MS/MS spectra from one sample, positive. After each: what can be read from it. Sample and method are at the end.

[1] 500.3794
55.0548; 18 [C4H7+] / 57.0704; 35 [C4H9+] / 59.0496; 64 [C3H7O+] / 82.9449; 9 / 83.0857; 14 [C6H11+] / 87.0442; 8 [C4H7O2+] / 89.0598; 100 [C4H9O2+] / 91.8900; 10 / 91.8925; 15 / 101.0962; 36 [C6H13O+] / 103.0755; 18 [C5H11O2+] / 129.0915; 8 [C7H13O2+] / 131.1070; 15 [C7H15O2+] / 133.0865; 10 [C6H13O3+] / 145.1227; 34 [C8H17O2+] / 147.1020; 11 [C7H15O3+] / 159.1380; 29 [C9H19O2+] / 203.1644; 14 [C11H23O3+]
Assignment: Tentatively CCCCOCCOCCOCCOCCOCCOCCOCCOCCOCCCC or a related isomer (C24H50O9, [M+NH4]+). Estimated probability 0.51. RT 4.3 min.
Possible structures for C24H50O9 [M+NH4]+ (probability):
CCCCOCCOCCOCCOCCOCCOCCOCCOCCOCCCC (28%)
CCCCOCCOCCOCC(C)OCC(C)OCC(C)OCC(C)OCCOCCO (in silico) (3%)
not listed (69%)

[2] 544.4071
55.0547; 17 [C4H7+] / 57.0704; 27 [C4H9+] / 59.0496; 64 [C3H7O+] / 64.9778; 10 / 83.0858; 9 [C6H11+] / 87.0441; 8 [C4H7O2+] / 87.0807; 7 [C5H11O+] / 89.0598; 100 [C4H9O2+] / 90.9767; 14 / 101.0961; 35 [C6H13O+] / 103.0754; 21 [C5H11O2+] / 131.1071; 13 [C7H15O2+] / 133.0861; 19 [C6H13O3+] / 145.1226; 20 [C8H17O2+] / 147.1021; 12 [C7H15O3+] / 159.1381; 20 [C9H19O2+] / 203.1646; 9 [C11H23O3+] / 316.3831; 8
Assignment: Ion formula probably C26H58NO10+. This spectrum alone may not be enough to confirm it. Estimated probability 0.62. RT 4.3 min.

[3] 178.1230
54.0832; 4 / 55.9833; 4 / 58.0656; 15 [C3H8N+] / 61.9276; 4 / 64.9778; 7 / 87.9598; 4 / 88.0218; 10 / 91.0543; 12 [C7H7+ (C4H9NO lost)] / 91.8927; 5 / 92.9088; 4 / 93.9516; 4 / 105.8641; 5 / 119.0496; 44 [C8H7O+ (C3H9N lost)] / 139.9515; 5 / 178.1229; 100 [C11H16NO+ precursor]
Assignment: The ion is C11H16NO+. This scan alone may not settle the call. Estimated probability 0.97. RT 4.3 min.
Possible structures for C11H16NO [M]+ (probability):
(2-formylphenyl)methyl-trimethylazanium, C[N+](C)(C)Cc1ccccc1C=O (17%)
[(E)-2-(4-hydroxyphenyl)ethenyl]-trimethylazanium, C[N+](C)(C)C=Cc1ccc(O)cc1 (8%)
(3-formylphenyl)methyl-trimethylazanium, C[N+](C)(C)Cc1cccc(C=O)c1 (4%)
trimethyl(phenacyl)azanium, C[N+](C)(C)CC(=O)c1ccccc1 (4%)
not listed (67%)

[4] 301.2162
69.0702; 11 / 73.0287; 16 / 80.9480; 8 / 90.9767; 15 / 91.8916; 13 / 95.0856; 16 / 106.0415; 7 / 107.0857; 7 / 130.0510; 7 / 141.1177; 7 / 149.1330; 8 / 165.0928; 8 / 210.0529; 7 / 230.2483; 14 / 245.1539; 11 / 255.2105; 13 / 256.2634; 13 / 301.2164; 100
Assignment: The ion is C20H29O2+. RT 4.4 min.

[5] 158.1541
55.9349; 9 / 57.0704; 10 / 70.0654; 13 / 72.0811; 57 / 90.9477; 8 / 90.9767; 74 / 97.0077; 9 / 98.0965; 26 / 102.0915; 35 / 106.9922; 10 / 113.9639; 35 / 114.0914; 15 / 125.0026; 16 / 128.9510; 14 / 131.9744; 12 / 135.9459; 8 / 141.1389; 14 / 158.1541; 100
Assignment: C9H20NO+; most likely C9H19NO as [M+H]+. No structure assigned. RT 4.4 min.

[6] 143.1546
56.9653; 4 / 62.9295; 6 / 70.0129; 15 / 72.0811; 21 [C4H10N+ (C4H9N lost)] / 79.0181; 57 / 84.9598; 72 / 85.0761; 8 [C4H9N2+ (C4H10 lost)] / 86.0965; 3 / 88.0233; 18 / 98.0965; 5 [C6H12N+ (C2H7N lost)] / 100.1122; 88 [C6H14N+ (C2H5N lost)] / 101.1156; 5 / 102.9703; 9 / 103.9557; 10 / 114.1154; 100 / 115.1187; 6 / 121.9664; 42 / 143.1545; 17 [C8H19N2+ precursor]
Assignment: C8H19N2+; most likely C8H18N2 as [M+H]+. No structure assigned. Estimated probability 0.74. RT 4.4 min.

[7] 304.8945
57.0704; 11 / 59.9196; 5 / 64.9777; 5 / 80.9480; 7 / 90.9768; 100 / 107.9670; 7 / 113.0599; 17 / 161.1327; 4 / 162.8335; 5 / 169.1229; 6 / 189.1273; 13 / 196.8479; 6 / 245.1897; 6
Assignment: Reads as inorganic or metal-containing ion. This scan alone may not settle the call. Estimated probability 0.78. RT 4.4 min.

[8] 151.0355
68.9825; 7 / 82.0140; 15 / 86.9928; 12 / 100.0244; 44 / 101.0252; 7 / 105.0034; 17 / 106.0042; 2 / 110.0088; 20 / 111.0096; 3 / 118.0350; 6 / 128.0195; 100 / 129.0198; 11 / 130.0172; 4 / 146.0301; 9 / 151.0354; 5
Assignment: Probably not a sample metabolite as such: magnesium adduct ion, MgC5H7N2O2+. Estimated probability 0.79. RT 4.4 min.

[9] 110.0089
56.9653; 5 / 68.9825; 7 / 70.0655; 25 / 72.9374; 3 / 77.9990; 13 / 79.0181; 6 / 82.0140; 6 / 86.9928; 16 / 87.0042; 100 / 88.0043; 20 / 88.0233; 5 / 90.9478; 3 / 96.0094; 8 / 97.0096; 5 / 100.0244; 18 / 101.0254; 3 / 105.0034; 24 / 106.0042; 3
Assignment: Probably not a sample metabolite as such: magnesium adduct ion, MgC3H4NO2+. Estimated probability 0.94. RT 4.5 min.

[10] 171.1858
72.0811; 9 [C4H10N+ (C6H13N lost)] / 86.0966; 5 [C5H12N+ (C5H11N lost)] / 88.9527; 9 / 89.0709; 2 / 100.1122; 100 [C6H14N+ (C4H9N lost)] / 101.1156; 7 / 113.1075; 9 [C6H13N2+ (C4H10 lost)] / 128.1436; 5 [C8H18N+ (C2H5N lost)] / 142.1468; 35 / 143.1502; 3 / 171.1857; 11 [C10H23N2+ precursor]
Assignment: C10H23N2+; most likely C10H22N2 as [M+H]+. No structure assigned. Estimated probability 0.89. RT 4.5 min.
Possible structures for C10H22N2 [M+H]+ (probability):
N,N,N',N'-tetraethylethene-1,2-diamine, CCN(C=CN(CC)CC)CC (17%)
not listed (83%)

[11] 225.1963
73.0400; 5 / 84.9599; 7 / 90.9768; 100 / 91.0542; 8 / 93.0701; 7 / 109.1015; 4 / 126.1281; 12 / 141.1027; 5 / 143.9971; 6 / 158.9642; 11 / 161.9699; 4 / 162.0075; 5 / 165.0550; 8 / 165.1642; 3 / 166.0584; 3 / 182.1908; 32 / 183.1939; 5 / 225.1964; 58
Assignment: The ion is C13H25N2O+. This scan alone may not settle the call. Some main peaks are unassigned, so the spectrum may be mixed. RT 4.5 min.

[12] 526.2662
85.0285; 13 [C4H5O2+] / 113.0235; 9 [C5H5O3+] / 131.0342; 5 [C5H7O4+] / 141.0186; 50 [C6H5O4+] / 159.0288; 7 [C6H7O5+] / 163.0755; 6 [C10H11O2+] / 165.0912; 7 [C10H13O2+] / 191.1071; 46 [C12H15O2+] / 192.1103; 7 / 205.1227; 51 [C13H17O2+] / 206.1260; 7 / 217.1224; 9 [C14H17O2+] / 245.1538; 23 [C16H21O2+] / 246.1572; 5 / 287.2007; 100 [C19H27O2+] / 288.2040; 21 / 463.2328; 29 [C25H35O8+ (CH5NO2 lost)] / 464.2365; 7
Assignment: C26H40NO10+; most likely C26H36O10 as [M+NH4]+. No structure assigned. Estimated probability 0.88. RT 4.5 min.

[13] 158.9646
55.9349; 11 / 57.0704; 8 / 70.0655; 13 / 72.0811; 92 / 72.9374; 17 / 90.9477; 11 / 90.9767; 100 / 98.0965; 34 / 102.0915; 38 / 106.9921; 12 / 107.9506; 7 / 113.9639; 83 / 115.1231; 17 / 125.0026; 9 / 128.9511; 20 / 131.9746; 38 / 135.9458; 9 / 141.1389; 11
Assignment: Reads as inorganic or metal-containing ion. This scan alone may not settle the call. Estimated probability 0.78. RT 4.5 min.

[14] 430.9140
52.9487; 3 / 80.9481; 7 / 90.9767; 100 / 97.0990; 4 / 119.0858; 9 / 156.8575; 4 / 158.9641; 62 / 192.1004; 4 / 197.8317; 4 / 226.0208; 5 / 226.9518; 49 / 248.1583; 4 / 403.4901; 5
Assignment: Probably not a sample metabolite as such: salt cluster ion, C6H6O12Na7+. Estimated probability 0.84. RT 4.5 min.

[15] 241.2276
57.0704; 7 [C4H9+] / 60.0449; 5 [C2H6NO+] / 61.0402; 4 / 69.0702; 19 [C5H9+] / 73.0400; 41 [C2H5N2O+] / 83.0858; 14 [C6H11+] / 95.0857; 4 [C7H11+] / 97.1013; 13 [C7H13+] / 100.1122; 13 [C6H14N+] / 106.9507; 12 / 111.1170; 8 [C8H15+] / 115.8869; 4 / 159.9696; 8 / 171.1123; 5 / 198.2222; 31 [C13H28N+ (HNCO lost)] / 224.2014; 5 [C14H26NO+ (NH3 lost)] / 226.0811; 9 / 241.2275; 100 [C14H29N2O+ precursor]
Assignment: C14H29N2O+; most likely C14H28N2O as [M+H]+. No structure assigned. Estimated probability 0.87. RT 4.5 min.
Possible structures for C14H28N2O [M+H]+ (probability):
5,5-dipentyl-1,3-diazinan-2-one, CCCCCC1(CCCCC)CNC(=O)NC1 (8%)
4-undecylimidazolidin-2-one, CCCCCCCCCCCC1CNC(=O)N1 (8%)
not listed (84%)

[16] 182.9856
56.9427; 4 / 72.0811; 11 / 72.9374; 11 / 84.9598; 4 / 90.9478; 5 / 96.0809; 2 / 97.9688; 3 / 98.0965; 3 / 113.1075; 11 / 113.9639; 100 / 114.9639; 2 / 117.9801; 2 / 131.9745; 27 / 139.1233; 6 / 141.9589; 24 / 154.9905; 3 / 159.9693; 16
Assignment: Reads as inorganic or metal-containing ion. Estimated probability 0.80. RT 4.6 min.

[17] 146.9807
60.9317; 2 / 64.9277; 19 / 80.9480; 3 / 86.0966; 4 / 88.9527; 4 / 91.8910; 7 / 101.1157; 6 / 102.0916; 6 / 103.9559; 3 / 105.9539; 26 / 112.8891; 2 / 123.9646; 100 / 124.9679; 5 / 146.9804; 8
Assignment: Reads as inorganic or metal-containing ion. Estimated probability 0.80. RT 4.6 min.

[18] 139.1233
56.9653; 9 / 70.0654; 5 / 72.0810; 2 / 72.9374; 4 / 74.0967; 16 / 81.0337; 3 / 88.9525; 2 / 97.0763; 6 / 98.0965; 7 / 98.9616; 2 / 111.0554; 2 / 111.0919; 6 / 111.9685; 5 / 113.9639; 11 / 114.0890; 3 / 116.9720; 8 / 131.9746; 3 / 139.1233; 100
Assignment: Ion formula probably C8H15N2+. This spectrum alone may not be enough to confirm it. RT 4.6 min.

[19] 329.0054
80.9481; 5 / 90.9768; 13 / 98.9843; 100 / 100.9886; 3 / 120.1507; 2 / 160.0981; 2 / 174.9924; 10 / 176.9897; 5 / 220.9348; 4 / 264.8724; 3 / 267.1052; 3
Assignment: Reads as inorganic or metal-containing ion. Estimated probability 0.80. RT 4.6 min.

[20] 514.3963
55.0547; 7 [C4H7+] / 57.0704; 17 [C4H9+] / 59.0496; 100 [C3H7O+] / 60.0529; 5 / 69.0702; 5 [C5H9+] / 83.0858; 4 / 87.0442; 6 [C4H7O2+] / 87.0805; 5 [C5H11O+] / 89.0598; 41 [C4H9O2+] / 101.0962; 10 [C6H13O+] / 103.0755; 29 [C5H11O2+] / 115.1120; 5 [C7H15O+] / 131.1070; 7 [C7H15O2+] / 133.0863; 12 [C6H13O3+] / 145.1227; 8 [C8H17O2+] / 147.1017; 7 [C7H15O3+] / 159.1381; 30 [C9H19O2+] / 160.1416; 5
Assignment: Ion formula probably C25H56NO9+. Estimated probability 0.58. RT 4.7 min.

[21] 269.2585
55.0548; 8 [C4H7+] / 57.0703; 12 [C4H9+] / 60.0449; 5 [C2H6NO+] / 61.0401; 22 / 69.0702; 21 [C5H9+] / 70.0736; 3 / 71.0859; 5 [C5H11+] / 73.0400; 91 [C2H5N2O+] / 80.9480; 8 / 83.0856; 22 [C6H11+] / 97.1012; 23 [C7H13+] / 98.0551; 3 / 111.1169; 11 [C8H15+] / 125.1324; 3 / 132.9876; 3 / 135.0030; 10 / 226.2530; 17 [C15H32N+ (HNCO lost)] / 269.2586; 100 [C16H33N2O+ precursor]
Assignment: C16H33N2O+; most likely C16H32N2O as [M+H]+. No structure assigned. Estimated probability 0.81. RT 4.7 min.

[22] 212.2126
58.0657; 20 [C3H8N+] / 69.0704; 26 [C5H9+] / 72.0812; 44 [C4H10N+] / 73.0401; 42 / 82.9453; 55 / 83.0858; 24 [C6H11+] / 88.0759; 53 / 88.9528; 53 / 96.0810; 47 [C6H10N+] / 98.0966; 25 [C6H12N+] / 100.1122; 30 [C6H14N+] / 112.0996; 21 / 126.1280; 91 [C8H16N+ (C4H10N2 lost)] / 141.1389; 93 [C8H17N2+ (C4H9N lost)] / 167.1543; 68 [C10H19N2+ (C2H7N lost)] / 169.1707; 22 [C10H21N2+ (C2H5N lost)] / 177.1643; 27 / 212.2126; 100 [C12H26N3+ precursor]
Assignment: C12H26N3+; most likely C12H25N3 as [M+H]+. No structure assigned. Estimated probability 0.86. RT 4.7 min.

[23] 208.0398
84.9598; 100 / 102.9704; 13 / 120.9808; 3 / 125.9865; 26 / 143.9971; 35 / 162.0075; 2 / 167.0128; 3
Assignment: Probably not a sample metabolite as such: calcium adduct ion, CaC7H10N3O2+. Estimated probability 0.80. RT 4.7 min.

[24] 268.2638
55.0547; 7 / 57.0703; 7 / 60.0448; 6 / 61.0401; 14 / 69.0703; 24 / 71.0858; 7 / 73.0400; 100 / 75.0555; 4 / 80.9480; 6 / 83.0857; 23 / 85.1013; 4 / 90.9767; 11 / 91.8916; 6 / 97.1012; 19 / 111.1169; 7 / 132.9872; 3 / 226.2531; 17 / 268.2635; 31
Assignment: The ion is C17H34NO+. This scan alone may not settle the call. Some main peaks are unassigned, so the spectrum may be mixed. RT 4.7 min.

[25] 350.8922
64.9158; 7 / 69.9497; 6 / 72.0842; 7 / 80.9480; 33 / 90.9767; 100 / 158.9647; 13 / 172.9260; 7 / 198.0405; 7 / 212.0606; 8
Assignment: Reads as inorganic or metal-containing ion. Estimated probability 0.80. RT 4.7 min.

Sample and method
Source: Homo sapiens
MS platform: Q Exactive
This injection: material: serum
Title: U19 T1000 Serum Untargeted Metabolomics
MassIVE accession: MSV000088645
